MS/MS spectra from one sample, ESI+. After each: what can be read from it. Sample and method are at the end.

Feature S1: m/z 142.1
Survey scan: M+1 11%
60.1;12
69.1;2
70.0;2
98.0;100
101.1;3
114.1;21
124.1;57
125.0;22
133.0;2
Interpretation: Best ion formula, uncertain: C6H12N3O+. This scan alone may not settle the call. Retention 15.5 min. Energy setting: 35.

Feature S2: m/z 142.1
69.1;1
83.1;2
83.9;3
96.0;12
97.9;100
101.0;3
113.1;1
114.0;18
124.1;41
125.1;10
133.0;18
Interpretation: Best ion formula, uncertain: C6H12N3O+. This scan alone may not settle the call. Retention 14.7 min. Energy setting: 35.

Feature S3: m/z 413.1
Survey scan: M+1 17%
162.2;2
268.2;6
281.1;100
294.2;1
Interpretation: Likely siloxane background ion. This scan alone may not settle the call. Retention 15.9 min. Energy setting: 35.

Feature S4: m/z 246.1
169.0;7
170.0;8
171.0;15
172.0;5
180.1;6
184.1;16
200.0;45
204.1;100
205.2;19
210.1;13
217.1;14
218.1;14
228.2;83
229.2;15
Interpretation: Best ion formula, uncertain: C13H16N3O2+. This scan alone may not settle the call. Retention 16.3 min. Energy setting: 35.

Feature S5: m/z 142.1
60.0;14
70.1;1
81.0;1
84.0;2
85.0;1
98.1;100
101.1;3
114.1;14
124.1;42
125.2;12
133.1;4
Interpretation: Best ion formula, uncertain: C6H12N3O+. This scan alone may not settle the call. Retention 15.4 min. Energy setting: 35.

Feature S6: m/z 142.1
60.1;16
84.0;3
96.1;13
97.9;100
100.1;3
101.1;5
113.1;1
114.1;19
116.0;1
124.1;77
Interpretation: Best ion formula, uncertain: C6H12N3O+. This scan alone may not settle the call. Retention 15.5 min. Energy setting: 35.

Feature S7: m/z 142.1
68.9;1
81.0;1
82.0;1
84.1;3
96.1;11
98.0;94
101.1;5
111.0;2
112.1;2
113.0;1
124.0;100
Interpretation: Best ion formula, uncertain: C6H12N3O+. This scan alone may not settle the call. Retention 14.8 min. Energy setting: 35.

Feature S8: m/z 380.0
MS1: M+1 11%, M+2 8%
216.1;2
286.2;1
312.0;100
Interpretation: Likely inorganic or metal-containing ion. This scan alone may not settle the call. Retention 16.0 min. Energy setting: 35.

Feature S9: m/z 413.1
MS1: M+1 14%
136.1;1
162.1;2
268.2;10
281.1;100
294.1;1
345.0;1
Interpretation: Tentatively N6-Threonylcarbamoyladenosine, CC(O)C(NC(=O)Nc1ncnc2c1ncn2C1OC(CO)C(O)C1O)C(=O)O (C15H20N6O8, [M+H]+). This scan alone may not settle the call. Retention 15.9 min. Energy setting: 35.
Chance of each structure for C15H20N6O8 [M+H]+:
55% N6-Threonylcarbamoyladenosine, CC(O)C(NC(=O)Nc1ncnc2c1ncn2C1OC(CO)C(O)C1O)C(=O)O
45% something else

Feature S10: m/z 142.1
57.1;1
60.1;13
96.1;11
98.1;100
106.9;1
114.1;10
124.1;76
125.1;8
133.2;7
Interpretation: Ion formula C6H12N3O+; adduct and structure open. This scan alone may not settle the call. Retention 15.1 min. Energy setting: 35.

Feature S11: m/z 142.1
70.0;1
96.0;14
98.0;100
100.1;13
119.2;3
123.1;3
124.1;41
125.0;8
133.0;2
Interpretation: Best ion formula, uncertain: C6H12N3O+. This scan alone may not settle the call. Retention 15.7 min. Energy setting: 35.

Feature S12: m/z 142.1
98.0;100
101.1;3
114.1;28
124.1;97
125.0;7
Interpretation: Ion formula C6H12N3O+; adduct and structure open. This scan alone may not settle the call. Retention 15.4 min. Energy setting: 35.

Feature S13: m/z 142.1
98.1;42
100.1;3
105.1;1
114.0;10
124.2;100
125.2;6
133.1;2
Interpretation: Ion formula C6H12N3O+; adduct and structure open. This scan alone may not settle the call. Retention 15.2 min. Energy setting: 35.

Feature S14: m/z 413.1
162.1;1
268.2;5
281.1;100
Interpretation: Best ion formula, uncertain: C15H21N6O8+. This scan alone may not settle the call. Retention 15.8 min. Energy setting: 35.

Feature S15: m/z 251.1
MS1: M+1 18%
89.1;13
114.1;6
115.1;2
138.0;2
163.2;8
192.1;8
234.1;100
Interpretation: Best ion formula, uncertain: C13H19N2O3+. This scan alone may not settle the call. Retention 14.8 min. Energy setting: 35.

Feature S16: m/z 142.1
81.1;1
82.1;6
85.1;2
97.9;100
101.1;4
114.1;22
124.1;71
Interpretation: Best ion formula, uncertain: C6H12N3O+. This scan alone may not settle the call. Retention 15.5 min. Energy setting: 35.

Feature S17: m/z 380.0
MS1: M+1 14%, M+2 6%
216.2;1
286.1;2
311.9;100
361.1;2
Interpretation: Likely inorganic or metal-containing ion. Retention 16.1 min. Energy setting: 35.

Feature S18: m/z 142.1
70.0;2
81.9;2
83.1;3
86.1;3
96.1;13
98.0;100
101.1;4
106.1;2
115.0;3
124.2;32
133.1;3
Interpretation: Best ion formula, uncertain: C6H12N3O+. This scan alone may not settle the call. Retention 15.6 min. Energy setting: 35.

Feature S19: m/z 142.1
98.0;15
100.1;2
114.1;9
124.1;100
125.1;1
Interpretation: Ion formula C6H12N3O+; adduct and structure open. This scan alone may not settle the call. Retention 15.3 min. Energy setting: 35.

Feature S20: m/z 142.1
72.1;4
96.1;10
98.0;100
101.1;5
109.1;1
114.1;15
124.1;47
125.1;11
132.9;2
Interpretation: Best ion formula, uncertain: C6H12N3O+. This scan alone may not settle the call. Retention 15.6 min. Energy setting: 35.

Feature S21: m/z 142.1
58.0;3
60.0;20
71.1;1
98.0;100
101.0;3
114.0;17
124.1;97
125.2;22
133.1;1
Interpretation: Ion formula C6H12N3O+; adduct and structure open. This scan alone may not settle the call. Retention 15.4 min. Energy setting: 35.

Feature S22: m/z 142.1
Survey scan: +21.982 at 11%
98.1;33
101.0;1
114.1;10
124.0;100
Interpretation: Ion formula C6H12N3O+; adduct and structure open. This scan alone may not settle the call. Retention 15.3 min. Energy setting: 35.

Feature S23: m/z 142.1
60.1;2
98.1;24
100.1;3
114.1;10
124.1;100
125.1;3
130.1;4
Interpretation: C6H12N3O+; most likely C6H11N3O as [M+H]+. No structure assigned. Retention 15.3 min. Energy setting: 35.
Chance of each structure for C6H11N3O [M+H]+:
16% Histidinol, NC(CO)Cc1c[nH]cn1
4% 2-(5-amino-3-methylpyrazol-1-yl)ethanol, Cc1cc(N)n(CCO)n1
80% something else

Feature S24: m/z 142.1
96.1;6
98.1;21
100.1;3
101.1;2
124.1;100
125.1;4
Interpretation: Best ion formula, uncertain: C6H12N3O+. Retention 15.2 min. Energy setting: 35.

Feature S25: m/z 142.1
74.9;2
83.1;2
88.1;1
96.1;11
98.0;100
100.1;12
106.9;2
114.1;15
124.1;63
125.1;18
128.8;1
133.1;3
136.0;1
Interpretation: Ion formula C6H12N3O+; adduct and structure open. This scan alone may not settle the call. Retention 15.4 min. Energy setting: 35.

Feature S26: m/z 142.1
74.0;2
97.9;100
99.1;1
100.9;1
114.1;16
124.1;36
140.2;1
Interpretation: Best ion formula, uncertain: C6H12N3O+. Retention 15.6 min. Energy setting: 35.

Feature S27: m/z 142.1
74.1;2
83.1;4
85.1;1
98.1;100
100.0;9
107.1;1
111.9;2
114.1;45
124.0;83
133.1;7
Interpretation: Ion formula C6H12N3O+; adduct and structure open. This scan alone may not settle the call. Retention 15.1 min. Energy setting: 35.

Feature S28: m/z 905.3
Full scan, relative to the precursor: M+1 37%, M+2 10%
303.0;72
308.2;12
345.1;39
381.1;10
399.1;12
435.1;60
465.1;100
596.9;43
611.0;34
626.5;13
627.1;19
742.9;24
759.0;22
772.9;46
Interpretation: Best ion formula, uncertain: C38H49O25+. Retention 15.9 min. Energy setting: 35.
Chance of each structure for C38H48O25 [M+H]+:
18% Aescuflavoside, CC1OC(OCC2OC(Oc3c(-c4ccc(O)c(OC5OC(CO)C(O)C(O)C5O)c4)oc4cc(O)cc(O)c4c3=O)C(OC3OCC(O)C(O)C3O)C(O)C2O)C(O)C(O)C1O
82% something else

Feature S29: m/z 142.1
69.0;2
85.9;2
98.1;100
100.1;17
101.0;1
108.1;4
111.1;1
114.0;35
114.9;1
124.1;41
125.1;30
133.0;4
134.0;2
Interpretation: Best ion formula, uncertain: C6H12N3O+. This scan alone may not settle the call. Retention 15.7 min. Energy setting: 35.

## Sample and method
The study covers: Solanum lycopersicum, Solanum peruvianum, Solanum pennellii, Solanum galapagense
MS platform: LTQ-FT (Thermo Fisher Scientific)
Sample metadata: organism: Solanum lycopersicum; cultivar: Furikoma; tissue: fruit
Title: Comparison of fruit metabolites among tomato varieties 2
